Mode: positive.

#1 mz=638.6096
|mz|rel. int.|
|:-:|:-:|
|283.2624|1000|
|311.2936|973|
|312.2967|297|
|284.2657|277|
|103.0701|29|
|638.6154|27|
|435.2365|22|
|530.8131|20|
Tentative composition C40H80NO4+. A better scan would help confirm this. RT = 785 s.
Peak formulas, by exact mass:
283.2624 C18H35O2+
311.2936 C20H39O2+

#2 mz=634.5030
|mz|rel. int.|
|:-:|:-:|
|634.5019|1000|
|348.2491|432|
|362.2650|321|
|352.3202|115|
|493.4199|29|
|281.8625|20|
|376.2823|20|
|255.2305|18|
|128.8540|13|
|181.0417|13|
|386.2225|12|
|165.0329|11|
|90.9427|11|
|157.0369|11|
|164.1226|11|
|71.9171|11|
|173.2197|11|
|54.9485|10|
Formula candidates: C38H68NO6+, score 0.28. RT = 808 s

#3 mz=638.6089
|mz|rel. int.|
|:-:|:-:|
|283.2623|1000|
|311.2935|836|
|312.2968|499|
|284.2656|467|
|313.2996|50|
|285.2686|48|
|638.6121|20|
Tentative composition C40H80NO4+. RT = 809 s.
Peak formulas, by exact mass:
283.2623 C18H35O2+
311.2935 C20H39O2+
638.6121 precursor

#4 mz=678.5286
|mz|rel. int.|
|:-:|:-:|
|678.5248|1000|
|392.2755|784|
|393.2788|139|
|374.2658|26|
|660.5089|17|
Likely formula C38H73NO7 ([M+Na]+, ion C38H73NNaO7+). RT = 810 s.
Peak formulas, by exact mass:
392.2755 C21H39NNaO4+
678.5248 precursor

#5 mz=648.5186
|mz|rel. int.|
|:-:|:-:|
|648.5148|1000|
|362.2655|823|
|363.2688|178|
Tentative composition C37H71NNaO6+. RT = 835 s.
Peak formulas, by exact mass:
362.2655 C20H37NNaO3+
648.5148 precursor

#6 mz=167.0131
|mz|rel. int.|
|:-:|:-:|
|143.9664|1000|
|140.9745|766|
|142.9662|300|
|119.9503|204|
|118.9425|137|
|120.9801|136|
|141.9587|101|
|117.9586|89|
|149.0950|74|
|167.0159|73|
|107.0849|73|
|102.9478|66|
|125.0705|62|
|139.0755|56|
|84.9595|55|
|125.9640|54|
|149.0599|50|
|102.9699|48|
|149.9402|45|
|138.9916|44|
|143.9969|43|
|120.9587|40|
Likely inorganic or metal-containing ion. RT = 839 s

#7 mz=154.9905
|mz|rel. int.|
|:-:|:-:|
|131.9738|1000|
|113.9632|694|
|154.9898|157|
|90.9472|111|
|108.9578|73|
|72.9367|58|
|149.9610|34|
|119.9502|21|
Likely inorganic or metal-containing ion. RT = 840 s

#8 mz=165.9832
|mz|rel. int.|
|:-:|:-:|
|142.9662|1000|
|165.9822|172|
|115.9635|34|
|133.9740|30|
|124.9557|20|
Likely inorganic or metal-containing ion. RT = 840 s

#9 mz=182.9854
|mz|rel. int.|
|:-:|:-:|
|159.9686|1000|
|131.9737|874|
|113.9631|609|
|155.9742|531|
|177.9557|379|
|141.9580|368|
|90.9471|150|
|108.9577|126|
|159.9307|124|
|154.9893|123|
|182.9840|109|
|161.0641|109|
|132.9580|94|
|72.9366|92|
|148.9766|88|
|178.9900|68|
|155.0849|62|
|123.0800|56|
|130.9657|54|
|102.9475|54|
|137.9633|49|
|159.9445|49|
Likely inorganic or metal-containing ion. RT = 841 s

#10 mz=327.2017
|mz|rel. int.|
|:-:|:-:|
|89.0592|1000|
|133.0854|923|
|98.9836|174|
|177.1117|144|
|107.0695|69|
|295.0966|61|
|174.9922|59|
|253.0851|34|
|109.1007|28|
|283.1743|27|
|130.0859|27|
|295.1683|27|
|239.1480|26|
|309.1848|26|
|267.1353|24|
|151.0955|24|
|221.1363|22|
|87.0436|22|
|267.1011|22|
Likely heptaethylene glycol, OCCOCCOCCOCCOCCOCCOCCO or a close isomer (C14H30O8, [M+H]+). RT = 842 s.
Peak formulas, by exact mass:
89.0592 C4H9O2+
107.0695 C4H11O3+
133.0854 C6H13O3+
177.1117 C8H17O4+
Candidates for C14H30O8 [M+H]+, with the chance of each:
44% heptaethylene glycol, OCCOCCOCCOCCOCCOCCOCCO
56% something else

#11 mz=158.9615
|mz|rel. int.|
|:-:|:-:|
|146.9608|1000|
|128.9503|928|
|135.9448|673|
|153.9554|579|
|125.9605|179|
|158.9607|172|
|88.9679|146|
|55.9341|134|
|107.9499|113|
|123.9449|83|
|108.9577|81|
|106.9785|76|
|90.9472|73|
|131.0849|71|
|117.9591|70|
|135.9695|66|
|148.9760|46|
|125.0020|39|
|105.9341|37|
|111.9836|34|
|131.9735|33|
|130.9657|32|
Likely inorganic or metal-containing ion. RT = 846 s

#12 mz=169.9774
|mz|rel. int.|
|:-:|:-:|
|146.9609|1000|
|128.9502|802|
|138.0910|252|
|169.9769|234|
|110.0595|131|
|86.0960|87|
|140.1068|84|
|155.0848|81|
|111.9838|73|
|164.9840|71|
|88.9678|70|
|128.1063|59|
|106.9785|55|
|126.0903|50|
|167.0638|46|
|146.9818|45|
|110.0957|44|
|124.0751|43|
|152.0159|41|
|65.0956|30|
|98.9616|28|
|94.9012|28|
Likely inorganic or metal-containing ion. A better scan would help confirm this. RT = 851 s

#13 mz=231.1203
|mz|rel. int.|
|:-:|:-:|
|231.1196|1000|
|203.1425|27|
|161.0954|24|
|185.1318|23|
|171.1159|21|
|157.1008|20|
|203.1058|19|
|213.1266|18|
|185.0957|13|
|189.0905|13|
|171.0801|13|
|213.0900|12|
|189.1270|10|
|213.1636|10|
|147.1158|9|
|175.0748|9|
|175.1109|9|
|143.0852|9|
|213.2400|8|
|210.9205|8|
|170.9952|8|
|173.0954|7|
Ion formula C9H20NaO5+; adduct and structure open. This ion alone may not settle the call. RT = 852 s

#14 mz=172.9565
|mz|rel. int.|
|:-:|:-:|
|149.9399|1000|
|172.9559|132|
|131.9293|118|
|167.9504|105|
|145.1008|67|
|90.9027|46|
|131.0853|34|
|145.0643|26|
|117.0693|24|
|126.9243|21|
Likely inorganic or metal-containing ion. RT = 853 s

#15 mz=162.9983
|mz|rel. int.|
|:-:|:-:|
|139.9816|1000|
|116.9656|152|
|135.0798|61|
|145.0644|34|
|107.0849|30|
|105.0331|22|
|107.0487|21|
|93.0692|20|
Likely inorganic or metal-containing ion. RT = 853 s

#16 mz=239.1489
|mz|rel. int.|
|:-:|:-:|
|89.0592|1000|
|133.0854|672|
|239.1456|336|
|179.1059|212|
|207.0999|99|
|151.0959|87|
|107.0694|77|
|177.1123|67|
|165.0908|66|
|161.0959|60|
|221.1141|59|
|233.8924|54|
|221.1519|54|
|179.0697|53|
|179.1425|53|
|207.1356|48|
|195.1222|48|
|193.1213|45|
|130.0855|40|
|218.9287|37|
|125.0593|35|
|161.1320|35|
Tentatively pentaethylene glycol, OCCOCCOCCOCCOCCO or a related isomer (C10H22O6, [M+H]+). A better scan would help confirm this. RT = 857 s.
Peak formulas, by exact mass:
89.0592 C4H9O2+
107.0694 C4H11O3+
133.0854 C6H13O3+
151.0959 C6H15O4+ (loss of C4H8O2)
177.1123 C8H17O4+ (loss of C2H6O2)
195.1222 C8H19O5+ (loss of C2H4O)
239.1456 precursor
Candidates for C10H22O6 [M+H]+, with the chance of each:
46% pentaethylene glycol, OCCOCCOCCOCCOCCO
54% something else

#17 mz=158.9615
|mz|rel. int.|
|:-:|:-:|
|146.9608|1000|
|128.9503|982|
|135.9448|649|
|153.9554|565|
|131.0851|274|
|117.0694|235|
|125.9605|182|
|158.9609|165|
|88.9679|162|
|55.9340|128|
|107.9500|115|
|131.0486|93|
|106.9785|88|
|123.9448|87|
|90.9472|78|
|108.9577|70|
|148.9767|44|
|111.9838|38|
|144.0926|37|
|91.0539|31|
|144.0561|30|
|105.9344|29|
Likely inorganic or metal-containing ion. RT = 877 s

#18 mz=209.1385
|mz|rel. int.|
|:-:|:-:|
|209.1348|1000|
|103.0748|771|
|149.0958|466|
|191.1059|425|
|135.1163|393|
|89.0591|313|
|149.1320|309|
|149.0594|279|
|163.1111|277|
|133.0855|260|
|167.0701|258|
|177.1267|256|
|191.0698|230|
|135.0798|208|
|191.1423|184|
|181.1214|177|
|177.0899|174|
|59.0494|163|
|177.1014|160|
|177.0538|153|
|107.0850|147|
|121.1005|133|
Tentatively COCCOCCOCCOCCO or a related isomer (C9H20O5, [M+H]+). RT = 880 s

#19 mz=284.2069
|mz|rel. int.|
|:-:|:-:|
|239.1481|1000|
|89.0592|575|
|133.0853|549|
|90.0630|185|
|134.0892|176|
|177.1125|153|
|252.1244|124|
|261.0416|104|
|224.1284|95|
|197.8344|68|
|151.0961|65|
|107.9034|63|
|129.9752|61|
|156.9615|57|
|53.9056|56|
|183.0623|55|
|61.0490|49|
[M+NH4]+ of C12H26O6; best candidate, uncertain: 3,6,9,12,15-Pentaoxaheptadecan-1-ol, CCOCCOCCOCCOCCOCCO. Likely class: Organooxygen compounds. A better scan would help confirm this. RT = 888 s.
Peak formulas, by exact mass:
89.0592 C4H9O2+
133.0853 C6H13O3+
151.0961 C6H15O4+
239.1481 C10H23O6+ (loss of C2H7N)
Candidates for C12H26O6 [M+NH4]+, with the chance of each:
50% 3,6,9,12,15-Pentaoxaheptadecan-1-ol, CCOCCOCCOCCOCCOCCO
50% something else

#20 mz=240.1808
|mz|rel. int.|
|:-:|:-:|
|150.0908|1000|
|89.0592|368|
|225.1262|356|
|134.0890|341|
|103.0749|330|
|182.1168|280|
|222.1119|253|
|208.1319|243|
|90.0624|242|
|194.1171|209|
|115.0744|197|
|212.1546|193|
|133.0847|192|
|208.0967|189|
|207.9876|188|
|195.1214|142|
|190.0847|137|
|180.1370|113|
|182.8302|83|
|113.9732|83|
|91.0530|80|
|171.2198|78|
Tentative composition C10H26NO5+. The call may need more than this one scan. Much of the strong signal is not assigned to this ion. RT = 895 s

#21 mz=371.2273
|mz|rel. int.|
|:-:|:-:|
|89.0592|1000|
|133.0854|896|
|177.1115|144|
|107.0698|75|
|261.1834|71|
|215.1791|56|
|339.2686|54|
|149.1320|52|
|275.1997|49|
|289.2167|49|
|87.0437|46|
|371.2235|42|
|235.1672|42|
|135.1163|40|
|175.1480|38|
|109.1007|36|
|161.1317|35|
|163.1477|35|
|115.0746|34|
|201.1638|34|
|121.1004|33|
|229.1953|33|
Likely Octaethylene glycol, OCCOCCOCCOCCOCCOCCOCCOCCO or a close isomer (C16H34O9, [M+H]+). Likely class: Organooxygen compounds. RT = 902 s.
Peak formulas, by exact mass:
87.0437 C4H7O2+
89.0592 C4H9O2+
107.0698 C4H11O3+
133.0854 C6H13O3+
135.1163 C10H15+
149.1320 C11H17+
177.1115 C8H17O4+
235.1672 C15H23O2+
371.2235 precursor
Candidates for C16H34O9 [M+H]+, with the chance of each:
44% Octaethylene glycol, OCCOCCOCCOCCOCCOCCOCCOCCO
56% something else

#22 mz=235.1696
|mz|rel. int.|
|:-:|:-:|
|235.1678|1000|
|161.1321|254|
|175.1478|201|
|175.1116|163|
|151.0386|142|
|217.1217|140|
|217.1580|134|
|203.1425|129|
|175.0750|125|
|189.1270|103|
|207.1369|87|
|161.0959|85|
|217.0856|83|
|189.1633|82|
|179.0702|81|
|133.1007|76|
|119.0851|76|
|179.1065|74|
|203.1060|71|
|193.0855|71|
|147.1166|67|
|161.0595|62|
Precursor loses H2O to 217.1580, CH4O to 203.1425, C2H6O to 189.1270, C2H4O2 to 175.1478. By mass alone: 161.1321 C12H17+, 147.1166 C11H15+, 133.1007 C10H13+, 119.0851 C9H11+. RT = 906 s

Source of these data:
Source given for the study: environmental samples
MS platform: LTQ Orbitrap Elite
Study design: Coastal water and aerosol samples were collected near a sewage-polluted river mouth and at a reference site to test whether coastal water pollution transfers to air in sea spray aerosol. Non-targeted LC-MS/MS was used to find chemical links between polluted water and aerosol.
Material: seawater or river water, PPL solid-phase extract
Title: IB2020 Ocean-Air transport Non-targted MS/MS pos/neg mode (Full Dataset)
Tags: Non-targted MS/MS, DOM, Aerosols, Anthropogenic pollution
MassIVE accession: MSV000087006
